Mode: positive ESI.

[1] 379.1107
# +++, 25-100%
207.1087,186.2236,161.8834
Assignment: Best ion formula, uncertain: C12H24KN2O9+. Another ion of the same compound would help confirm this. Much of the strong signal is not assigned to this ion. Eluted at 62 s.

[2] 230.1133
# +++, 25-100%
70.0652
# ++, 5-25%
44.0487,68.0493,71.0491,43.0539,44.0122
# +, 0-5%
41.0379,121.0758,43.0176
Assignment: Ion C9H16N3O4+, likely [M+H]+ of C9H15N3O4; structure open. Eluted at 74 s.
Peak assignments: 71.0491 = C4H7O+; 70.0652 = C4H8N+; 68.0493 = C4H6N+; 44.0487 = C2H6N+; 44.0122 = CH2NO+; 43.0539 = C3H7+; 41.0379 = C3H5+

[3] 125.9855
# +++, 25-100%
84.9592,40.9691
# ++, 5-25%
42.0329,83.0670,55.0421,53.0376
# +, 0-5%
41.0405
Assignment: Reads as inorganic or metal-containing ion. Eluted at 96 s.

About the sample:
Sample origin: Penicillium atrosanguineum
MS platform: 6545 Q-TOF LC/MS
Preparation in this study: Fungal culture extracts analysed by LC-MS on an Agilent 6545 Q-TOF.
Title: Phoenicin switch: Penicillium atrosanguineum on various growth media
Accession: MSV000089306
